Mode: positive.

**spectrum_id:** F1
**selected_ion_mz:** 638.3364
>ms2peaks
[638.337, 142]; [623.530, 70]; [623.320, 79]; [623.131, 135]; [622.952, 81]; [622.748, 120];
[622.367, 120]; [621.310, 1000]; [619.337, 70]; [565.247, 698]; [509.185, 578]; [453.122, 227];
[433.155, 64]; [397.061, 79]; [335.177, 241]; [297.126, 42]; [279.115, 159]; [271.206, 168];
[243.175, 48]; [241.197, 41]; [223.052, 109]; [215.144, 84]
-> Tentative composition C33H54NO7P2+. Estimated probability 0.59. It comes off at 4.7 min.
Ranked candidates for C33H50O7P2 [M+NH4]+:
- CC(C)(C)c1ccc(OP2OCC3(CO2)COP(=O)(Oc2ccc(C(C)(C)C)cc2C(C)(C)C)OC3)c(C(C)(C)C)c1: 39%
- not listed: 61%
Peak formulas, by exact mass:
- 215.144 C15H19O+
- 223.052 C11H12O3P+
- 271.206 C19H27O+
- 279.115 C15H20O3P+
- 397.061 C17H19O7P2+
- 433.155 C19H31O7P2+
- 453.122 C21H27O7P2+
- 509.185 C25H35O7P2+
- 565.247 C29H43O7P2+ loss of C4H11N
- 621.310 C33H51O7P2+ loss of NH3
- 638.337 C33H54NO7P2+ (precursor)

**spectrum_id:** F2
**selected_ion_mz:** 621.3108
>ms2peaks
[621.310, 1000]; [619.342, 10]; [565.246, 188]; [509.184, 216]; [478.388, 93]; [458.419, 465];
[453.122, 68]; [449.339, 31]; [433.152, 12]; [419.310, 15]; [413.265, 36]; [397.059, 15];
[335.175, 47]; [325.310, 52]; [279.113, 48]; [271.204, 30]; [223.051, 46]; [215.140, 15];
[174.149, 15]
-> Tentative composition C33H51O7P2+. Estimated probability 0.66. It comes off at 4.9 min.
Ranked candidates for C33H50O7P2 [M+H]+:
- CC(C)(C)c1ccc(OP2OCC3(CO2)COP(=O)(Oc2ccc(C(C)(C)C)cc2C(C)(C)C)OC3)c(C(C)(C)C)c1: 10%
- CC(C)(C)c1ccc(OP2(=O)CC3(CO2)COP(=O)(Oc2ccc(C(C)(C)C)cc2C(C)(C)C)OC3)c(C(C)(C)C)c1 (in silico): 3%
- not listed: 87%
Peak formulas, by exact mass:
- 223.051 C11H12O3P+
- 271.204 C19H27O+
- 279.113 C15H20O3P+
- 325.310 C21H41O2+
- 449.339 C31H45O2+
- 453.122 C21H27O7P2+
- 509.184 C25H35O7P2+
- 565.246 C29H43O7P2+ loss of C4H8
- 621.310 C33H51O7P2+ (precursor)

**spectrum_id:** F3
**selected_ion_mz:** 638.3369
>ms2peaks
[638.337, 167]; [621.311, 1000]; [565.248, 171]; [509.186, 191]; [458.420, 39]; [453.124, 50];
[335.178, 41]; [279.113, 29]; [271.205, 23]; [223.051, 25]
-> Tentative composition C33H54NO7P2+. Estimated probability 0.59. It comes off at 4.9 min.
Ranked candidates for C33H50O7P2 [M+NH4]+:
- CC(C)(C)c1ccc(OP2OCC3(CO2)COP(=O)(Oc2ccc(C(C)(C)C)cc2C(C)(C)C)OC3)c(C(C)(C)C)c1: 39%
- not listed: 61%
Peak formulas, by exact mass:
- 453.124 C21H27O7P2+
- 509.186 C25H35O7P2+
- 565.248 C29H43O7P2+ loss of C4H11N
- 621.311 C33H51O7P2+ loss of NH3
- 638.337 C33H54NO7P2+ (precursor)

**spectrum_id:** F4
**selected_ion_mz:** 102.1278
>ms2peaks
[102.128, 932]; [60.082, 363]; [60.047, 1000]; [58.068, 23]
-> Tentative composition C6H16N+. It comes off at 5.1 min.

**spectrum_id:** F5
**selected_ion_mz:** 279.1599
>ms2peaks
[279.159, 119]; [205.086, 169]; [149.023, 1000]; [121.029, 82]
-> [M+H]+ of C16H22O4; a weak lead is Dibutyl phthalate, CCCCOC(=O)c1ccccc1C(=O)OCCCC or something close to it. Likely class: Benzene and substituted derivatives. Estimated probability 0.52. It comes off at 5.1 min.
Ranked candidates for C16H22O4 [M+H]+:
- Octyl hydrogen phthalate, CCCCCCCCOC(=O)c1ccccc1C(=O)O: 30%
- Dibutyl phthalate, CCCCOC(=O)c1ccccc1C(=O)OCCCC: 17%
- Diisobutyl phthalate, CC(C)COC(=O)c1ccccc1C(=O)OCC(C)C: 7%
- not listed: 46%
Peak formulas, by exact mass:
- 121.029 C7H5O2+
- 149.023 C8H5O3+
- 205.086 C12H13O3+ loss of C4H10O
- 279.159 C16H23O4+ (precursor)

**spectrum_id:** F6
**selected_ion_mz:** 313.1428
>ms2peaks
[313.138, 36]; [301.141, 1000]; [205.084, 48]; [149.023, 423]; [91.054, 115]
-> Composition C19H21O4+; not identified further. This scan alone may not settle the call. It comes off at 5.3 min.

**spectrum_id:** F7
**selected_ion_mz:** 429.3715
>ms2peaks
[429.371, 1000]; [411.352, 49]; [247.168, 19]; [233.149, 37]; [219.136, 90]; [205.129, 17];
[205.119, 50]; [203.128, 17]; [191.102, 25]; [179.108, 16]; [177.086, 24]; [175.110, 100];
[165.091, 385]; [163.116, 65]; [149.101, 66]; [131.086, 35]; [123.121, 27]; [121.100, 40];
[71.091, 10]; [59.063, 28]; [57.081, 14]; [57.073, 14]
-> Composition C29H49O2+; not identified further. It comes off at 5.7 min.

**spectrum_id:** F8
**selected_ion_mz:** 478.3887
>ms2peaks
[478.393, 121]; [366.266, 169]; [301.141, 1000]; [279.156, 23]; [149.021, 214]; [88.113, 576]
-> Tentative composition C29H52NO4+. This spectrum alone may not be enough to confirm it. Much of the strong signal is not assigned to this ion. It comes off at 7.3 min.

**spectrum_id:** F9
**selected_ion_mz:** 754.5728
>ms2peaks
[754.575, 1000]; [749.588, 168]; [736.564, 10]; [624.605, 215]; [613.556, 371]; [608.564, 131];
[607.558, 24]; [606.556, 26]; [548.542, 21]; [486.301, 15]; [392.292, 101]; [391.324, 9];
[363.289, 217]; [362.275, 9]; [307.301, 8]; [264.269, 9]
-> Tentatively the lipid PE O-38:4 (C43H80NO7P, [M+H]+). Estimated probability 0.57. It comes off at 7.4 min.
Peak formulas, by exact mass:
- 363.289 C23H39O3+
- 392.292 C20H43NO4P+
- 548.542 C36H70NO2+
- 606.556 C35H77NO4P+
- 613.556 C41H73O3+
- 754.575 C43H81NO7P+ (precursor)

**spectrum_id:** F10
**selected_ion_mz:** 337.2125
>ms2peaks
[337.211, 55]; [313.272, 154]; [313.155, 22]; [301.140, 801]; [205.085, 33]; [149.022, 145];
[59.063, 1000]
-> Likely metal adduct ion. Estimated probability 0.54. It comes off at 7.5 min.

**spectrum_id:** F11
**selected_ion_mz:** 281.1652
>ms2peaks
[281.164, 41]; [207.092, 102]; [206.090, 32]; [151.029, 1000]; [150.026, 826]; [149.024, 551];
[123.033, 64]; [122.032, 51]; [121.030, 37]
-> Tentative composition C16H23O4+. The selected precursor is its M+2 isotope peak. It comes off at 7.7 min.

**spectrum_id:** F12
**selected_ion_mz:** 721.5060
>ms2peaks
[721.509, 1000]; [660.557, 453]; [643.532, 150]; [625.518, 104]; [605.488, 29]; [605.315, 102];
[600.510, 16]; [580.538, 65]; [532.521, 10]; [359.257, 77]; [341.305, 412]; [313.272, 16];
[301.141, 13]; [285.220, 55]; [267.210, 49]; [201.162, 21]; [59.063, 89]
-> Tentative composition C44H70N2O4P+. Another ion of the same compound would help confirm this. It comes off at 7.7 min.

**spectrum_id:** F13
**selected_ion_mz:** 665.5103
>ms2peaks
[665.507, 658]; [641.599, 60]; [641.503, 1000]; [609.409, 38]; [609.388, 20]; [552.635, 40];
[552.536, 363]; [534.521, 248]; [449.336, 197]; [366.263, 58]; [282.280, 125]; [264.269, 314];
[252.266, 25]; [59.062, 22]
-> Composition C41H70NaO5+; not identified further. Another ion of the same compound would help confirm this. Much of the strong signal is not assigned to this ion. It comes off at 7.8 min.

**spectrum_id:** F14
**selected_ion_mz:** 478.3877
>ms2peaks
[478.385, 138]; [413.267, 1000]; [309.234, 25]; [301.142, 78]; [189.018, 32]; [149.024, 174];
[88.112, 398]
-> Tentative composition C29H52NO4+. This scan alone may not settle the call. Much of the strong signal is not assigned to this ion. It comes off at 7.8 min.

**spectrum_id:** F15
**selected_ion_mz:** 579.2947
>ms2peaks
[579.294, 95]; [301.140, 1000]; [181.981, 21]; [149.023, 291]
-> Composition C32H44NaO8+; not identified further. This scan alone may not settle the call. Estimated probability 0.92. It comes off at 8.6 min.
Peak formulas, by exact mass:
- 149.023 C8H5O3+
- 301.140 C16H22NaO4+
- 579.294 C32H44NaO8+ (precursor)

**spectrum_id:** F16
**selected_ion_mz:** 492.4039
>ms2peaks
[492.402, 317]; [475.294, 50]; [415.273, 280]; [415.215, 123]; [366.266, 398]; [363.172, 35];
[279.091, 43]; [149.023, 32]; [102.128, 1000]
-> Tentative composition C30H54NO4+. This scan alone may not settle the call. Estimated probability 0.78. It comes off at 8.8 min.
Peak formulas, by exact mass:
- 102.128 C6H16N+
- 492.402 C30H54NO4+ (precursor)

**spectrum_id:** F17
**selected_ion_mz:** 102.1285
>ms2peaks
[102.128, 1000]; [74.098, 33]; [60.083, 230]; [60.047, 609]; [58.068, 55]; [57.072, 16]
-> Tentative composition C6H16N+. It comes off at 8.8 min.

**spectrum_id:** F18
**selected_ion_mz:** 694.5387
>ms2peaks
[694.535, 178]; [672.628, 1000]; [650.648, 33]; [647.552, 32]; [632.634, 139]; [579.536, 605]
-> Composition C37H77NO8P+; not identified further. Much of the strong signal is not assigned to this ion. It comes off at 8.9 min.

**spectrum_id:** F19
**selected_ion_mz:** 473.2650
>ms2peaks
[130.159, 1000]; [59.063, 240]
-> Tentative composition C27H33N6O2+. Estimated probability 0.51. It comes off at 8.9 min.
Peak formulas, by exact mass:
- 130.159 C8H20N+

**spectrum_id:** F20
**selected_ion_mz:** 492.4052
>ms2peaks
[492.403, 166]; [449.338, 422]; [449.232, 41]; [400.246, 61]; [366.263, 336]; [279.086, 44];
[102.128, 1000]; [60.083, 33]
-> Tentative composition C30H54NO4+. Estimated probability 0.66. It comes off at 9.0 min.
Peak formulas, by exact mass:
- 102.128 C6H16N+
- 366.263 C21H36NO4+
- 492.403 C30H54NO4+ (precursor)

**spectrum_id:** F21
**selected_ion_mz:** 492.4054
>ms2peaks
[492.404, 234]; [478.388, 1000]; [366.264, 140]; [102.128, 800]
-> Tentative composition C30H54NO4+. May be an in-source fragment. Estimated probability 0.50. It comes off at 9.7 min.
Peak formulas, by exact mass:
- 102.128 C6H16N+
- 366.264 C21H36NO4+
- 478.388 C29H52NO4+ loss of CH2
- 492.404 C30H54NO4+ (precursor)

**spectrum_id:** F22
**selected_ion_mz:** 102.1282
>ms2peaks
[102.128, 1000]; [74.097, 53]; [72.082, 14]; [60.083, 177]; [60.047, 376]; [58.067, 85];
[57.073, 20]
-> Tentative composition C6H16N+. It comes off at 11.3 min.

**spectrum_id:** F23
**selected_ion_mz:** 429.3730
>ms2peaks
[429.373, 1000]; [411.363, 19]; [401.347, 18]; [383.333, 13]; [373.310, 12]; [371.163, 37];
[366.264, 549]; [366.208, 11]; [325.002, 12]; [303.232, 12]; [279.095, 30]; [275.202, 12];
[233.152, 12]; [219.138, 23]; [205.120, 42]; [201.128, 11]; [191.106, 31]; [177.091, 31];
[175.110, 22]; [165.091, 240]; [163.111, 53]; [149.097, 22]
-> Tentative composition C29H49O2+. It comes off at 11.6 min.

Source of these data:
Organism or sample type: Mus musculus
Material: retinal tissue
Time: 1 year old
Method: QTOF positive mode
Sex: female
Study: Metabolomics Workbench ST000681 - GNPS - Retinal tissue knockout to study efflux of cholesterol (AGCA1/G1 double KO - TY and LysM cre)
